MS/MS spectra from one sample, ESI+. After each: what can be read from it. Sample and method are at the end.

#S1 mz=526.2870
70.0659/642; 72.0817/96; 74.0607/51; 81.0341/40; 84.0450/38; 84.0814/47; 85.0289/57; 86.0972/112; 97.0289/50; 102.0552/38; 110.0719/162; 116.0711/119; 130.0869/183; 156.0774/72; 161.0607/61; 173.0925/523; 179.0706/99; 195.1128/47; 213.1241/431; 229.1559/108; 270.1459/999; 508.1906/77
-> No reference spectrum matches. Tentative formulas, best first: C24H40N5O8+, score 0.13. By mass alone: 173.0925 C7H13N2O3+, 156.0774 C6H10N3O2+, 130.0869 C6H12NO2+, 116.0711 C5H10NO2+, 110.0719 C5H8N3+, 97.0289 C5H5O2+, 86.0972 C5H12N+, 85.0289 C4H5O2+, 74.0607 C3H8NO+, 70.0659 C4H8N+. Observed at 385 s.

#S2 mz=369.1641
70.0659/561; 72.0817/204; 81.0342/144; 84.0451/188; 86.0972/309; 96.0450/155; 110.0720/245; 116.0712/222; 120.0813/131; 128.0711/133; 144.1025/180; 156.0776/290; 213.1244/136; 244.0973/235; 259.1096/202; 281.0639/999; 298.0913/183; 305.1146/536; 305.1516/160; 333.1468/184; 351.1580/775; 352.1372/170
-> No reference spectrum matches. Formula: undetermined. By mass alone: 156.0776 C6H10N3O2+, 144.1025 C7H14NO2+, 128.0711 C6H10NO2+, 120.0813 C8H10N+, 116.0712 C5H10NO2+, 110.0720 C5H8N3+, 96.0450 C5H6NO+, 86.0972 C5H12N+, 84.0451 C4H6NO+, 81.0342 C5H5O+, 70.0659 C4H8N+. Observed at 384 s.

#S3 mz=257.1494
70.0659/336 C4H8N+; 72.0816/244 C4H10N+; 86.0972/431 C5H12N+; 111.0447/708 C6H7O2+; 136.0401/176 C7H6NO2+; 137.0432/236; 143.0582/501; 144.1021/206 C7H14NO2+; 148.0760/548 C9H10NO+; 193.0177/228; 195.1215/853; 203.1186/304 C12H15N2O+ loss of 3 H2O; 211.0604/218; 211.1146/288; 211.1440/245; 212.1284/261 C11H18NO3+ loss of CH3NO; 221.1289/450 C12H17N2O2+ loss of 2 H2O; 239.0516/249; 239.1108/342; 239.1394/999 C12H19N2O3+ loss of H2O; 240.0869/402; 257.1509/528 C12H21N2O4+ precursor
-> C12H21N2O4+; most likely C12H20N2O4 as [M+H]+. No structure assigned. Confidence 0.84. Observed at 384 s.
Structure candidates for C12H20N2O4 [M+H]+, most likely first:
- NCCCCC(NCc1ccc(CO)o1)C(=O)O, p=0.18
- none of these, p=0.82

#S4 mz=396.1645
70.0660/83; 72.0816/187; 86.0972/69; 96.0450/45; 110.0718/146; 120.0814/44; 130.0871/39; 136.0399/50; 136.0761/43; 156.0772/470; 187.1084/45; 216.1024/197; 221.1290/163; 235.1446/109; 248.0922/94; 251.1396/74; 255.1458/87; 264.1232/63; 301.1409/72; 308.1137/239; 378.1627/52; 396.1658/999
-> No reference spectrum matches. Formula: undetermined. Losses from the precursor: C5H8O4 to 264.1232, C2H8NO4P to 255.1458, C6H12O6 to 216.1024. By mass alone: 156.0772 C6H10N3O2+, 136.0761 C8H10NO+, 130.0871 C6H12NO2+, 120.0814 C8H10N+, 110.0718 C5H8N3+, 96.0450 C5H6NO+, 86.0972 C5H12N+, 72.0816 C4H10N+, 70.0660 C4H8N+. Observed at 386 s.

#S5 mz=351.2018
70.0659/106 C4H8N+; 72.0816/89 C4H10N+; 81.0342/34; 84.0451/30; 86.0971/60 C5H12N+; 110.0717/38; 116.0710/39; 120.0812/48 C8H10N+; 130.0866/44 C6H12NO2+; 136.0759/53 C8H10NO+; 143.1183/165 C7H15N2O+; 144.1024/63 C7H14NO2+; 149.0600/999 C9H9O2+; 177.1026/59 C10H13N2O+; 182.0814/32; 193.0978/54 C10H13N2O2+; 206.0937/47 C10H12N3O2+; 244.0970/61 C14H14NO3+; 248.1762/440 C14H22N3O+; 333.1484/49; 334.1381/85; 351.2014/402 C17H27N4O4+ precursor
-> Tentative composition C17H27N4O4+. Confidence 0.53. Observed at 386 s.

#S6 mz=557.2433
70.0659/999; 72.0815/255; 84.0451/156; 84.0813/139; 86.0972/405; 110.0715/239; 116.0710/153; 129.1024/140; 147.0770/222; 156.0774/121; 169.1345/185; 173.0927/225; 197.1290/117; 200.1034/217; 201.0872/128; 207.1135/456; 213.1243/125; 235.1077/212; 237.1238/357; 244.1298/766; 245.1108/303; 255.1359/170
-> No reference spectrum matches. Formula: undetermined. By mass alone: 173.0927 C7H13N2O3+, 169.1345 C9H17N2O+, 156.0774 C6H10N3O2+, 147.0770 C5H11N2O3+, 129.1024 C6H13N2O+, 116.0710 C5H10NO2+, 110.0715 C5H8N3+, 86.0972 C5H12N+, 84.0813 C5H10N+, 84.0451 C4H6NO+, 72.0815 C4H10N+, 70.0659 C4H8N+. Observed at 384 s.

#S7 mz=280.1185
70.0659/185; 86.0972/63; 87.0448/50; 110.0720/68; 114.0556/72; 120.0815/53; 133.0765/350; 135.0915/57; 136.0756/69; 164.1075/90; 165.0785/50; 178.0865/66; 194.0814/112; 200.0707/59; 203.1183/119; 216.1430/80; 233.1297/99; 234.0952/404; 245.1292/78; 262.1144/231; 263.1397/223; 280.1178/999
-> Tentative composition C14H18NO5+. This scan alone may not settle the call. Observed at 385 s.

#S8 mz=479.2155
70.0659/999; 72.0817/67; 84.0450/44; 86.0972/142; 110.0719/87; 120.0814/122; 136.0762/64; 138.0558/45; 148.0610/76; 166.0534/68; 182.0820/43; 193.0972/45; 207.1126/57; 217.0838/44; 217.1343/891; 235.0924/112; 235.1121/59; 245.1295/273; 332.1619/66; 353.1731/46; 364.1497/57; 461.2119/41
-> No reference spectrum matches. Formula: undetermined. By mass alone: 148.0610 C5H10NO4+, 136.0762 C8H10NO+, 120.0814 C8H10N+, 110.0719 C5H8N3+, 86.0972 C5H12N+, 70.0659 C4H8N+. Observed at 384 s.

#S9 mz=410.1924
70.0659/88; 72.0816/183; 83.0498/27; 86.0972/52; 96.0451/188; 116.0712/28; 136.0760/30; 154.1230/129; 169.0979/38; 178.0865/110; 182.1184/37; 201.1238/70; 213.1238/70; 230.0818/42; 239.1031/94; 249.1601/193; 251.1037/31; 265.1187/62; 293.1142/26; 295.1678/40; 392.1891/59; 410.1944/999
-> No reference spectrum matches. Tentative formulas, best first: C19H28N3O7+, score 0.21. By mass alone: 169.0979 C8H13N2O2+, 154.1230 C9H16NO+, 136.0760 C8H10NO+, 116.0712 C5H10NO2+, 96.0451 C5H6NO+, 86.0972 C5H12N+, 83.0498 C5H7O+, 72.0816 C4H10N+, 70.0659 C4H8N+. Observed at 386 s.

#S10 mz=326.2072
70.0659/641 C4H8N+; 72.0816/30; 84.0814/26; 86.0971/190 C5H12N+; 96.0448/24; 98.0606/44 C5H8NO+; 116.0711/109 C5H10NO2+; 126.0554/63 C6H8NO2+; 137.0601/37; 178.0866/28; 183.1497/389 C10H19N2O+; 195.1132/82 C10H15N2O2+; 211.1447/233 C11H19N2O2+; 213.1239/999 C10H17N2O3+; 214.1280/34; 238.1071/27; 248.1295/26; 261.1236/43; 279.1345/52; 308.1159/33; 308.1533/26; 309.1472/31
-> [M+H]+ of C16H27N3O4; a weak lead is Ile-Pro-Pro, CCC(C)C(N)C(=O)N1CCCC1C(=O)N1CCCC1C(=O)O or something close to it. Likely class: Polypeptides. Confidence 0.55. Observed at 385 s.
Structure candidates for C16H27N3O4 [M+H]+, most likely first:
- Ile-Pro-Pro, CCC(C)C(N)C(=O)N1CCCC1C(=O)N1CCCC1C(=O)O, p=0.55
- Leu-Pro-Pro, CC(C)CC(N)C(=O)N1CCCC1C(=O)N1CCCC1C(=O)O, p=0.13
- none of these, p=0.32

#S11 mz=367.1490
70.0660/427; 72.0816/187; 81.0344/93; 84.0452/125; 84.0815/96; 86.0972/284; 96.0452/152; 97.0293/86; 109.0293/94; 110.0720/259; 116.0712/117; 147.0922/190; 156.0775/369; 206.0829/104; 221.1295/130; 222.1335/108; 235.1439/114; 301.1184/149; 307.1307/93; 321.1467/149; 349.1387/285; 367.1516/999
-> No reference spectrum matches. Formula: undetermined. Losses from the precursor: C2H4O2 to 307.1307. By mass alone: 156.0775 C6H10N3O2+, 147.0922 C9H11N2+, 116.0712 C5H10NO2+, 110.0720 C5H8N3+, 109.0293 C6H5O2+, 97.0293 C5H5O2+, 96.0452 C5H6NO+, 86.0972 C5H12N+, 84.0815 C5H10N+, 84.0452 C4H6NO+, 72.0816 C4H10N+, 70.0660 C4H8N+. Observed at 385 s.

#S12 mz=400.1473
70.0660/563 C4H8N+; 72.0815/171 C4H10N+; 81.0343/86 C5H5O+; 84.0452/94 C4H6NO+; 86.0972/198 C5H12N+; 110.0720/134 C5H8N3+; 116.0712/212 C5H10NO2+; 120.0811/103 C8H10N+; 144.1029/96 C7H14NO2+; 156.0776/120 C6H10N3O2+; 176.1075/223 C11H14NO+; 187.1086/143 C8H15N2O3+; 225.1237/77 C11H17N2O3+; 238.1453/138 C13H20NO3+; 249.1239/999 C13H17N2O3+; 277.1191/548 C14H17N2O4+; 316.1382/207; 336.1503/108; 354.1270/117; 364.1438/93; 382.1517/198; 400.1517/404 C18H23N3NaO6+ precursor
-> Tentative composition C18H23N3NaO6+. Another ion of the same compound would help confirm this. Confidence 0.60. Observed at 385 s.

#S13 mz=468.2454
70.0659/548 C4H8N+; 72.0816/348 C4H10N+; 84.0451/100 C4H6NO+; 84.0813/90 C5H10N+; 86.0972/165 C5H12N+; 102.0557/70 C4H8NO2+; 110.0717/158 C5H8N3+; 116.0712/130 C5H10NO2+; 156.0773/139 C6H10N3O2+; 171.1509/88 C9H19N2O+; 173.0927/373 C7H13N2O3+; 195.1131/70 C10H15N2O2+; 197.1290/521 C10H17N2O2+; 256.1295/91 C11H18N3O4+; 270.1456/840 C12H20N3O4+; 272.1245/194 C11H18N3O5+; 276.1438/70; 306.1398/88; 307.2032/68 C17H27N2O3+; 432.1708/69; 450.1845/153; 468.2453/999 C21H34N5O7+ precursor
-> Tentative composition C21H34N5O7+. Another ion of the same compound would help confirm this. Confidence 0.51. Observed at 384 s.

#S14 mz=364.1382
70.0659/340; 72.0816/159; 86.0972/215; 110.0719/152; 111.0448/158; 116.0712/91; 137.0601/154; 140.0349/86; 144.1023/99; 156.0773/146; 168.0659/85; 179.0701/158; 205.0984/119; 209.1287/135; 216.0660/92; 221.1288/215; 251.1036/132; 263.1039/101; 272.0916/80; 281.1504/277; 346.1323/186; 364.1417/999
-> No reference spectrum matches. Formula: undetermined. By mass alone: 168.0659 C8H10NO3+, 156.0773 C6H10N3O2+, 144.1023 C7H14NO2+, 140.0349 C6H6NO3+, 116.0712 C5H10NO2+, 111.0448 C6H7O2+, 110.0719 C5H8N3+, 86.0972 C5H12N+, 72.0816 C4H10N+, 70.0659 C4H8N+. Observed at 384 s.

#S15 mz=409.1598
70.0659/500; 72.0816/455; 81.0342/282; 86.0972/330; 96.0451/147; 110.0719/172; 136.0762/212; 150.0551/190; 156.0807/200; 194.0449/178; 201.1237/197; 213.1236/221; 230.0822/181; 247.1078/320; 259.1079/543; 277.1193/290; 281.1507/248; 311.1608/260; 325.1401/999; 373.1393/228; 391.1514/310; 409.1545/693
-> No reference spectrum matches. Formula: undetermined. Losses from the precursor: H2O to 391.1514, C5H8O4 to 277.1193, C6H10O5 to 247.1078. By mass alone: 136.0762 C8H10NO+, 110.0719 C5H8N3+, 96.0451 C5H6NO+, 86.0972 C5H12N+, 81.0342 C5H5O+, 72.0816 C4H10N+, 70.0659 C4H8N+. Observed at 385 s.

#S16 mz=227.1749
70.0659/179 C4H8N+; 83.0498/81 C5H7O+; 84.0451/109 C4H6NO+; 84.0815/67 C5H10N+; 86.0971/681 C5H12N+; 110.0606/91 C6H8NO+; 116.0711/242 C5H10NO2+; 123.0922/49 C7H11N2+; 138.1282/76 C9H16N+ loss of C3H7NO2; 149.0714/82; 151.0870/55; 163.0869/109; 164.1074/243 C10H14NO+ loss of C2H9NO; 166.1231/999 C10H16NO+ loss of C2H7NO; 167.0821/235; 181.0975/278; 199.1811/47 C11H23N2O+ loss of CO; 209.0932/150; 209.1290/52; 210.1131/358; 211.1079/42; 227.1763/77 C12H23N2O2+ precursor
-> Tentative composition C12H23N2O2+. Confidence 0.56. Observed at 385 s.

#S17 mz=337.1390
70.0659/487 C4H8N+; 72.0816/73 C4H10N+; 84.0452/185 C4H6NO+; 86.0972/158 C5H12N+; 96.0451/124 C5H6NO+; 101.0716/113 C4H9N2O+; 116.0711/125 C5H10NO2+; 125.0478/140 C6H7NO2+•; 126.0508/100; 128.0711/421 C6H10NO2+; 181.0977/87 C9H13N2O2+; 191.0827/88 C10H11N2O2+; 194.1176/100 C11H16NO2+; 195.1216/178; 209.0927/117 C10H13N2O3+; 221.1289/135 C12H17N2O2+; 227.1033/194 C10H15N2O4+; 241.1272/294; 273.1534/383; 301.1491/550; 319.1658/213; 337.1407/999 C16H21N2O6+ precursor
-> Ion formula C16H21N2O6+; adduct and structure open. This scan alone may not settle the call. Confidence 0.92. Observed at 384 s.

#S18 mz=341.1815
70.0659/320 C4H8N+; 72.0815/119 C4H10N+; 81.0343/235 C5H5O+; 84.0452/94 C4H6NO+; 86.0972/240 C5H12N+; 98.9848/248; 102.0558/71 C4H8NO2+; 109.0291/176 C6H5O2+; 110.0719/415 C5H8N3+; 112.0399/124 C5H6NO2+; 116.0712/74 C5H10NO2+; 126.0557/88 C6H8NO2+; 137.0602/79 C8H9O2+; 156.0773/999 C6H10N3O2+; 158.1180/245 C8H16NO2+; 162.0916/235 C10H12NO+; 180.1021/235 C10H14NO2+; 225.0165/78; 265.1551/199 C14H21N2O3+ loss of CH4N2O2; 293.1501/76; 305.1509/233; 323.1625/474
-> Tentative composition C15H25N4O5+. Confidence 0.56. Observed at 385 s.

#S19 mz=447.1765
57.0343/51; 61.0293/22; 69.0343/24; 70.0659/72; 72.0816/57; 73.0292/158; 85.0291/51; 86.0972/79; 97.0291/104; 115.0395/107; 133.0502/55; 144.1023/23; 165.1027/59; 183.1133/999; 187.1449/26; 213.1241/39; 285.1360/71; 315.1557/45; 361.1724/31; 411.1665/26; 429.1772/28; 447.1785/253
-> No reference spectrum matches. Tentative formulas, best first: C22H27N2O8+, score 0.18. By mass alone: 165.1027 C9H13N2O+, 133.0502 C5H9O4+, 115.0395 C5H7O3+, 97.0291 C5H5O2+, 86.0972 C5H12N+, 85.0291 C4H5O2+, 73.0292 C3H5O2+, 72.0816 C4H10N+, 70.0659 C4H8N+. Observed at 384 s.

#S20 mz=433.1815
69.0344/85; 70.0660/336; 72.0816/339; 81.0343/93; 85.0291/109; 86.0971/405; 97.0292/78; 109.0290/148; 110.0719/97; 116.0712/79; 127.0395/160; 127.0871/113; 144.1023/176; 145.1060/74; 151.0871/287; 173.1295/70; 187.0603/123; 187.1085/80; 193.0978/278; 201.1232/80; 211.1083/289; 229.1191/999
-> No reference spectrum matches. Tentative formulas, best first: C18H29N2O10+, score 0.66. If C18H29N2O10+: assigned ions: 229.1191 C10H17N2O4+, 211.1083 C10H15N2O3+, 193.0978 C10H13N2O2+, 187.1085 C8H15N2O3+, 187.0603 C8H11O5+, 173.1295 C8H17N2O2+, 151.0871 C8H11N2O+, 144.1023 C7H14NO2+, 127.0871 C6H11N2O+, 127.0395 C6H7O3+, 116.0712 C5H10NO2+, 109.0290 C6H5O2+, 97.0292 C5H5O2+, 86.0971 C5H12N+, 85.0291 C4H5O2+, 81.0343 C5H5O+, 72.0816 C4H10N+, 70.0660 C4H8N+, 69.0344 C4H5O+. Observed at 385 s.

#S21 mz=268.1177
70.0659/448 C4H8N+; 72.0816/131 C4H10N+; 81.0342/95 C5H5O+; 84.0815/114 C5H10N+; 85.0291/156 C4H5O2+; 86.0971/162 C5H12N+; 97.0766/269; 109.0290/131 C6H5O2+; 110.0719/111; 114.0918/683 C6H12NO+; 127.0395/216 C6H7O3+; 137.0600/152 C8H9O2+; 153.0548/178 C8H9O3+; 187.0604/128 C8H11O5+ loss of C5H7N; 208.0970/94 C11H14NO3+ loss of C2H4O2; 209.1290/644; 222.1109/221; 226.1559/368; 250.0719/126; 250.1079/225 C13H16NO4+ loss of H2O; 250.1464/173; 268.1190/999 C13H18NO5+ precursor
-> Tentative composition C13H18NO5+. Confidence 0.82. Observed at 386 s.

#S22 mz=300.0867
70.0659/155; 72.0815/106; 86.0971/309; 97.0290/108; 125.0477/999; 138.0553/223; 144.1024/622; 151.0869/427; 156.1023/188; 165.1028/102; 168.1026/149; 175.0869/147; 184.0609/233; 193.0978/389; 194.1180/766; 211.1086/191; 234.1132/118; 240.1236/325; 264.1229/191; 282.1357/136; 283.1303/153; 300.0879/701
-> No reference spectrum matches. Formula: undetermined. By mass alone: 165.1028 C9H13N2O+, 156.1023 C8H14NO2+, 151.0869 C8H11N2O+, 144.1024 C7H14NO2+, 138.0553 C7H8NO2+, 97.0290 C5H5O2+, 86.0971 C5H12N+, 72.0815 C4H10N+, 70.0659 C4H8N+. Observed at 385 s.

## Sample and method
Source given for the study: cereal vinegar sediment (food)
MS platform: Q Exactive HF-X
This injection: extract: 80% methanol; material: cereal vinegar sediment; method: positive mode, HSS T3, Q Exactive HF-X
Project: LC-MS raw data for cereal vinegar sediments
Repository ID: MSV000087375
